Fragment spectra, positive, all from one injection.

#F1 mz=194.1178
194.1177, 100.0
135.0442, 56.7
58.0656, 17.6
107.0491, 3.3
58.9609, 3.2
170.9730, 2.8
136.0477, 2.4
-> [M]+ of C11H16NO2; best candidate, uncertain: (4-carboxyphenyl)methyl-trimethylazanium, C[N+](C)(C)Cc1ccc(C(=O)O)cc1. Retention time: 6.1 min.
Structure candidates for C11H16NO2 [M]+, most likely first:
(4-carboxyphenyl)methyl-trimethylazanium, C[N+](C)(C)Cc1ccc(C(=O)O)cc1: 56%
(3-carboxyphenyl)methyl-trimethylazanium, C[N+](C)(C)Cc1cccc(C(=O)O)c1: 6%
none of these: 38%
Peak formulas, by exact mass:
58.0656: C3H8N+
107.0491: C7H7O+
135.0442: C8H7O2+
194.1177: C11H16NO2+ (precursor)

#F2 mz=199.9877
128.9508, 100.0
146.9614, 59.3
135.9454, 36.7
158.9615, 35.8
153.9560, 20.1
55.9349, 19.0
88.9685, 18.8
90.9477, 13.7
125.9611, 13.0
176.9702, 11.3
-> Reads as inorganic or metal-containing ion. Retention time: 5.5 min.

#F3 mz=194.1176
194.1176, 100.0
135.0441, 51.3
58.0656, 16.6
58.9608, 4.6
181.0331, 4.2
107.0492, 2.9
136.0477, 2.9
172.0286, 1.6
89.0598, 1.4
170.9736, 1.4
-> [M]+ of C11H16NO2; best candidate, uncertain: (4-carboxyphenyl)methyl-trimethylazanium, C[N+](C)(C)Cc1ccc(C(=O)O)cc1. Retention time: 6.7 min.
Structure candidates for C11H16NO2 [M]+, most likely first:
(4-carboxyphenyl)methyl-trimethylazanium, C[N+](C)(C)Cc1ccc(C(=O)O)cc1: 56%
(3-carboxyphenyl)methyl-trimethylazanium, C[N+](C)(C)Cc1cccc(C(=O)O)c1: 6%
none of these: 38%
Peak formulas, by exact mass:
58.0656: C3H8N+
107.0492: C7H7O+
135.0441: C8H7O2+
194.1176: C11H16NO2+ (precursor)

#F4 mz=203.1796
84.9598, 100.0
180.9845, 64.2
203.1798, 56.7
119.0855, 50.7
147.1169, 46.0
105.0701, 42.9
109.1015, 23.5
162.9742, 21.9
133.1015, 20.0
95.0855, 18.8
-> The ion is C15H23+. Retention time: 6.2 min.
Peak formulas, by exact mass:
95.0855: C7H11+
105.0701: C8H9+
109.1015: C8H13+
119.0855: C9H11+
133.1015: C10H13+
147.1169: C11H15+
203.1798: C15H23+ (precursor)

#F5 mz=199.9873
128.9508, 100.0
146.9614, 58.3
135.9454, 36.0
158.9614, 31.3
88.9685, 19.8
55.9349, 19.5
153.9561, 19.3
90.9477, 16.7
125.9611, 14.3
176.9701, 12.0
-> Reads as inorganic or metal-containing ion. Retention time: 5.3 min.

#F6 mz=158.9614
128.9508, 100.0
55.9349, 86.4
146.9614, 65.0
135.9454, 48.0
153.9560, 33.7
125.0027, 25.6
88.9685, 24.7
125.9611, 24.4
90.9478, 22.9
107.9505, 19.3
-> Reads as inorganic or metal-containing ion. Retention time: 6.5 min.

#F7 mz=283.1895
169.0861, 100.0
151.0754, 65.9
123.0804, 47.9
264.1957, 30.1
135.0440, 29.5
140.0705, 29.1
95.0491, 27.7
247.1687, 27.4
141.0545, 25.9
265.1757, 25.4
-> Likely formula C16H26O4 ([M+H]+, ion C16H27O4+). Retention time: 5.4 min.
Structure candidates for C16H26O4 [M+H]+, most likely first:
Pholiotone A, CCCCCCC(O)CC1CC2=C(O1)C(O)CCC2=O: 7%
CCCCCCC(O)C1CCC2=C(O1)C(O)CCC2=O: 6%
Pholiotone B, CCCCCCC(O)CC1CC2=C(CCC(O)C2=O)O1: 6%
CCCCCC(O)CC1CCC2=C(O1)C(O)CCC2=O: 3%
none of these: 78%
Peak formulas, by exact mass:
95.0491: C6H7O+
123.0804: C8H11O+
135.0440: C8H7O2+
141.0545: C7H9O3+
151.0754: C9H11O2+
169.0861: C9H13O3+
247.1687: C16H23O2+

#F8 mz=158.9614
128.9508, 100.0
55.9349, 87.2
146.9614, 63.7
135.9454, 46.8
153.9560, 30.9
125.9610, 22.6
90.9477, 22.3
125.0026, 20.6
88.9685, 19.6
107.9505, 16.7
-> Reads as inorganic or metal-containing ion. Retention time: 6.9 min.

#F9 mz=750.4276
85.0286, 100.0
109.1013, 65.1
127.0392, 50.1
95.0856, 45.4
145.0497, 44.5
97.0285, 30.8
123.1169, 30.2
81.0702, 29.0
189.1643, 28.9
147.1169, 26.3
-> Best ion formula, uncertain: C36H64NO15+. Retention time: 6.1 min.
Peak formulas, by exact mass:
81.0702: C6H9+
85.0286: C4H5O2+
95.0856: C7H11+
97.0285: C5H5O2+
109.1013: C8H13+
123.1169: C9H15+
127.0392: C6H7O3+
145.0497: C6H9O4+
147.1169: C11H15+
189.1643: C14H21+

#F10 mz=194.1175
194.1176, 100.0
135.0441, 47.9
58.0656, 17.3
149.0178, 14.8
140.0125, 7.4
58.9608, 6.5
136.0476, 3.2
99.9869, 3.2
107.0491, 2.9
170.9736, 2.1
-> Likely formula C11H15NO2 ([M+H]+, ion C11H16NO2+). This scan alone may not settle the call. Retention time: 5.2 min.
Peak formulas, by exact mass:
58.0656: C3H8N+
107.0491: C7H7O+
135.0441: C8H7O2+
194.1176: C11H16NO2+ (precursor)

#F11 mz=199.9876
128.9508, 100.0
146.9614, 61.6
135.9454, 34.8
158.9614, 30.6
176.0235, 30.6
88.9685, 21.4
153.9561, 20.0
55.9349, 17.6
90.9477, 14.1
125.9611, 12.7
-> Reads as inorganic or metal-containing ion. Retention time: 6.0 min.

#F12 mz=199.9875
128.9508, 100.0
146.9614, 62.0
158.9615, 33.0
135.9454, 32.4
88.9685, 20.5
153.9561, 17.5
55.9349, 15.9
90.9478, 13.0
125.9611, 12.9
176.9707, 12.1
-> Reads as inorganic or metal-containing ion. Retention time: 6.4 min.

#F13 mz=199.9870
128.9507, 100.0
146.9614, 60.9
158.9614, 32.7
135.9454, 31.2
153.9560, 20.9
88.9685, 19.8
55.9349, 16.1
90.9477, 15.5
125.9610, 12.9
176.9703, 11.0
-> Reads as inorganic or metal-containing ion. Retention time: 4.8 min.

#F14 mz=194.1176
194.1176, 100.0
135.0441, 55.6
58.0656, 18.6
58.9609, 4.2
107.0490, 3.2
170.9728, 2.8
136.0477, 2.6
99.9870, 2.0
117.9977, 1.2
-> [M]+ of C11H16NO2; best candidate, uncertain: (4-carboxyphenyl)methyl-trimethylazanium, C[N+](C)(C)Cc1ccc(C(=O)O)cc1. Retention time: 5.0 min.
Structure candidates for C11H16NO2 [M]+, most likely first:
(4-carboxyphenyl)methyl-trimethylazanium, C[N+](C)(C)Cc1ccc(C(=O)O)cc1: 57%
(3-carboxyphenyl)methyl-trimethylazanium, C[N+](C)(C)Cc1cccc(C(=O)O)c1: 6%
none of these: 37%
Peak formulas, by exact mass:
58.0656: C3H8N+
107.0490: C7H7O+
135.0441: C8H7O2+
194.1176: C11H16NO2+ (precursor)

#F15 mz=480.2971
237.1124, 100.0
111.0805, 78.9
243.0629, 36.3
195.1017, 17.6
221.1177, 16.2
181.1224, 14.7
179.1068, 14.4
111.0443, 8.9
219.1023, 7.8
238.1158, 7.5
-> Best ion formula, uncertain: C26H42NO7+. This scan alone may not settle the call. Retention time: 6.0 min.
Peak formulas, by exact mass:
111.0443: C6H7O2+
111.0805: C7H11O+
179.1068: C11H15O2+
181.1224: C11H17O2+
195.1017: C11H15O3+
219.1023: C13H15O3+
221.1177: C13H17O3+
237.1124: C13H17O4+

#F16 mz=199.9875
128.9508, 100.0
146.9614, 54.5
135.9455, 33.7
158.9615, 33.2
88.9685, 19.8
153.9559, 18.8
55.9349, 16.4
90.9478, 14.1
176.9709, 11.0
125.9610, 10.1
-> Reads as inorganic or metal-containing ion. Retention time: 6.8 min.

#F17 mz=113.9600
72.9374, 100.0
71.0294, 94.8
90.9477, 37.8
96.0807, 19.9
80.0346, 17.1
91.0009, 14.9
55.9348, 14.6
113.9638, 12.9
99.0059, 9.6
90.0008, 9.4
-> Formula: undetermined. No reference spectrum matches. Retention time: 5.2 min.

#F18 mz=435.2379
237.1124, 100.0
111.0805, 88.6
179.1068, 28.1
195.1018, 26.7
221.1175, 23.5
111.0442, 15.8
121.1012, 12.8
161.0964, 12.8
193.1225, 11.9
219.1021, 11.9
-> Best ion formula, uncertain: C24H35O7+. Retention time: 6.0 min.
Structure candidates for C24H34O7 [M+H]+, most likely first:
Penicyrone B, COc1c(C)c(C(C)(O)C=C(C)C(O)C(C)=CC2(C)OC(C)C3(C)OC23)oc(=O)c1C: 17%
Verrucosidinol, COc1c(C)c(C(C)(O)C(O)C(C)=CC(C)=CC2(C)OC(C)C3(C)OC23)oc(=O)c1C: 7%
COc1c(C)c(C(C)=CC(C)(O)C(O)C(C)=CC2(C)OC(C)C3(C)OC23)oc(=O)c1C (in silico): 7%
Methyl norpenicyrone, COc1cc(=O)oc(C(C)(O)C=C(C)C(OC)C(C)=CC2(C)OC(C)C3(C)OC23)c1C: 4%
none of these: 65%
Peak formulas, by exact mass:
111.0442: C6H7O2+
111.0805: C7H11O+
121.1012: C9H13+
161.0964: C11H13O+
179.1068: C11H15O2+
193.1225: C12H17O2+
195.1018: C11H15O3+
219.1021: C13H15O3+
221.1175: C13H17O3+
237.1124: C13H17O4+

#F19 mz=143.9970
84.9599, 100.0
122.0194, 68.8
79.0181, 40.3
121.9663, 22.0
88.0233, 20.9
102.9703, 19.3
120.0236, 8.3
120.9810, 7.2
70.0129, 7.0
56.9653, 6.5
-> Small ions: 79.0181 C5H3O+. Formula: undetermined. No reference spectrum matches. Retention time: 5.6 min.

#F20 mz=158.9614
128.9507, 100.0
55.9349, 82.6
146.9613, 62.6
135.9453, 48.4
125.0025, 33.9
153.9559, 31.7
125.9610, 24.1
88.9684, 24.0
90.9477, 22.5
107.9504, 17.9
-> Reads as inorganic or metal-containing ion. Retention time: 5.1 min.

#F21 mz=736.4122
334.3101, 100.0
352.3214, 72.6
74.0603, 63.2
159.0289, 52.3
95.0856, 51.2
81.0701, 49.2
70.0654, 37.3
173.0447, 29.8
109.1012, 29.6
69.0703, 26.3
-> Best ion formula, uncertain: C35H62NO15+. Retention time: 5.3 min.
Peak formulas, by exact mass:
69.0703: C5H9+
70.0654: C4H8N+
74.0603: C3H8NO+
81.0701: C6H9+
95.0856: C7H11+
109.1012: C8H13+
159.0289: C6H7O5+
173.0447: C7H9O5+
334.3101: C22H40NO+
352.3214: C22H42NO2+

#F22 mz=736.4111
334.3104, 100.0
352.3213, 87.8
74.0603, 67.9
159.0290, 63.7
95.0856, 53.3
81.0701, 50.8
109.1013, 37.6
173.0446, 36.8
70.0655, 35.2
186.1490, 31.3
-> Best ion formula, uncertain: C35H62NO15+. Retention time: 5.7 min.
Peak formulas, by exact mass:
70.0655: C4H8N+
74.0603: C3H8NO+
81.0701: C6H9+
95.0856: C7H11+
109.1013: C8H13+
159.0290: C6H7O5+
173.0446: C7H9O5+
186.1490: C10H20NO2+
334.3104: C22H40NO+
352.3213: C22H42NO2+

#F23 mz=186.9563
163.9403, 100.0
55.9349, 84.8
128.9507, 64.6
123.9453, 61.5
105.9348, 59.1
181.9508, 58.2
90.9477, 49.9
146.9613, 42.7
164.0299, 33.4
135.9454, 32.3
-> Reads as inorganic or metal-containing ion. Retention time: 5.0 min.

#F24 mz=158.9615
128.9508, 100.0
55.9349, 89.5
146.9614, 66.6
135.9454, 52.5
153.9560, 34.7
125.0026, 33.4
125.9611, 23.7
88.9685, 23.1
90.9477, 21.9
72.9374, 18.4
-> Reads as inorganic or metal-containing ion. Retention time: 5.5 min.

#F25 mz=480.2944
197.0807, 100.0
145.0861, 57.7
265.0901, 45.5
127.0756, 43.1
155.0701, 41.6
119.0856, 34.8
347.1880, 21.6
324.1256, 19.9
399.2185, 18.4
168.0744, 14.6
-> The ion is C26H42NO7+. This scan alone may not settle the call. Retention time: 5.6 min.
Peak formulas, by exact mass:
119.0856: C9H11+
127.0756: C7H11O2+
145.0861: C7H13O3+
155.0701: C8H11O3+
197.0807: C10H13O4+
347.1880: C23H25NO2+•
399.2185: C24H31O5+

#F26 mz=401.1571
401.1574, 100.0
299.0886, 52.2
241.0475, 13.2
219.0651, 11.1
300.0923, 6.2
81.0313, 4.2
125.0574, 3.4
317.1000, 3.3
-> [M+Na]+ of C20H26O7; best candidate, uncertain: COc1cc2oc(=O)ccc2cc1C(OC(=O)CC(C)C)C(O)C(C)(C)O. Retention time: 6.2 min.
Structure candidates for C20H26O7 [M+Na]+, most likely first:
COc1cc2oc(=O)ccc2cc1C(OC(=O)CC(C)C)C(O)C(C)(C)O: 53%
COc1cc2oc(=O)ccc2cc1C(O)C(OC(=O)CC(C)C)C(C)(C)O: 17%
CCC(C)C(=O)OC(C(O)c1cc2ccc(=O)oc2cc1OC)C(C)(C)O: 3%
none of these: 27%
Peak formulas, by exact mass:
81.0313: C3H6NaO+
125.0574: C5H10NaO2+
219.0651: C12H11O4+
241.0475: C12H10NaO4+
299.0886: C15H16NaO5+
317.1000: C15H18NaO6+
401.1574: C20H26NaO7+ (precursor)

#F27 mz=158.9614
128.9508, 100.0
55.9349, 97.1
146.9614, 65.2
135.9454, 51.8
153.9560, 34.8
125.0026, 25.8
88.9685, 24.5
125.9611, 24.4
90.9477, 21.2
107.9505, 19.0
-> Reads as inorganic or metal-containing ion. Retention time: 6.7 min.

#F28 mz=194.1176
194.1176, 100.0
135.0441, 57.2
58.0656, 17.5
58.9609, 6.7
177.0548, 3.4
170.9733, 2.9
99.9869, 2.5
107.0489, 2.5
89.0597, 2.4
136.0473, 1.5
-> [M]+ of C11H16NO2; best candidate, uncertain: (4-carboxyphenyl)methyl-trimethylazanium, C[N+](C)(C)Cc1ccc(C(=O)O)cc1. Retention time: 5.4 min.
Structure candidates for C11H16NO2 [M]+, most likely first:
(4-carboxyphenyl)methyl-trimethylazanium, C[N+](C)(C)Cc1ccc(C(=O)O)cc1: 55%
(3-carboxyphenyl)methyl-trimethylazanium, C[N+](C)(C)Cc1cccc(C(=O)O)c1: 6%
none of these: 39%
Peak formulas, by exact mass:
58.0656: C3H8N+
107.0489: C7H7O+
135.0441: C8H7O2+
194.1176: C11H16NO2+ (precursor)

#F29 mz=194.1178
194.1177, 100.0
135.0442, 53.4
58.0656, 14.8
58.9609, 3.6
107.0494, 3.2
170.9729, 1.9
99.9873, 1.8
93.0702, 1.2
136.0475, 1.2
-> [M]+ of C11H16NO2; best candidate, uncertain: (4-carboxyphenyl)methyl-trimethylazanium, C[N+](C)(C)Cc1ccc(C(=O)O)cc1. Retention time: 5.9 min.
Structure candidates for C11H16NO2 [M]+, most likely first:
(4-carboxyphenyl)methyl-trimethylazanium, C[N+](C)(C)Cc1ccc(C(=O)O)cc1: 56%
(3-carboxyphenyl)methyl-trimethylazanium, C[N+](C)(C)Cc1cccc(C(=O)O)c1: 6%
none of these: 38%
Peak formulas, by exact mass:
58.0656: C3H8N+
107.0494: C7H7O+
135.0442: C8H7O2+
194.1177: C11H16NO2+ (precursor)

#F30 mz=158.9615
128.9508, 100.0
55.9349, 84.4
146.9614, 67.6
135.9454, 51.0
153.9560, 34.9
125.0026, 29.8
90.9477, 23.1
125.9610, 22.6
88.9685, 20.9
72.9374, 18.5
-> Reads as inorganic or metal-containing ion. Retention time: 6.1 min.

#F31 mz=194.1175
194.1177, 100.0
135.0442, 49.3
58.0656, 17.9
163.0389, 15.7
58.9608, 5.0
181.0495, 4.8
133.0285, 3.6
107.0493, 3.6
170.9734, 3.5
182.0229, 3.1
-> Likely formula C11H15NO2 ([M+H]+, ion C11H16NO2+). This scan alone may not settle the call. Retention time: 5.8 min.
Peak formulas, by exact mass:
58.0656: C3H8N+
107.0493: C7H7O+
135.0442: C8H7O2+
194.1177: C11H16NO2+ (precursor)

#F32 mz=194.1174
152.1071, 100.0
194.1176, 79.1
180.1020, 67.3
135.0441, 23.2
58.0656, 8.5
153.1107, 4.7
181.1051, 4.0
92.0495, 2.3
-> Best ion formula, uncertain: C11H16NO2+. Retention time: 6.5 min.
Peak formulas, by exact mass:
58.0656: C3H8N+
135.0441: C8H7O2+
152.1071: C9H14NO+
180.1020: C10H14NO2+
194.1176: C11H16NO2+ (precursor)

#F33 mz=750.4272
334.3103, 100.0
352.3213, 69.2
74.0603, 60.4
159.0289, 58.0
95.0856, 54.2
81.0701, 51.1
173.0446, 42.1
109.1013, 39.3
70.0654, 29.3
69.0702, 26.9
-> Best ion formula, uncertain: C36H64NO15+. Retention time: 6.3 min.
Peak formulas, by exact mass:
69.0702: C5H9+
70.0654: C4H8N+
74.0603: C3H8NO+
81.0701: C6H9+
95.0856: C7H11+
109.1013: C8H13+
159.0289: C6H7O5+
173.0446: C7H9O5+
334.3103: C22H40NO+
352.3213: C22H42NO2+

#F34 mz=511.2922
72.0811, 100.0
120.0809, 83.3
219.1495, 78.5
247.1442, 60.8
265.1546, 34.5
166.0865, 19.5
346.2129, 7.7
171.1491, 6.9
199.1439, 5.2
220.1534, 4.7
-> [M+H]+ of C28H38N4O5; probably Bilaid A, CC(C)C(NC(=O)C(N)Cc1ccccc1)C(=O)NC(C(=O)NC(Cc1ccccc1)C(=O)O)C(C)C or a near isomer. Retention time: 5.9 min.
Structure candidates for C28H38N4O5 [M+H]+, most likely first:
Bilaid A, CC(C)C(NC(=O)C(N)Cc1ccccc1)C(=O)NC(C(=O)NC(Cc1ccccc1)C(=O)O)C(C)C: 72%
none of these: 28%
Peak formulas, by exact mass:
72.0811: C4H10N+
120.0809: C8H10N+
166.0865: C9H12NO2+
171.1491: C9H19N2O+
199.1439: C10H19N2O2+
219.1495: C13H19N2O+
247.1442: C14H19N2O2+
265.1546: C14H21N2O3+
346.2129: C19H28N3O3+

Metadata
Instrument: Q-Exactive plus
Method: MS1 resolution 17K, TOP8
Material: NIH standard mixture
Run type: standard
Dose: concentration level 1
Project: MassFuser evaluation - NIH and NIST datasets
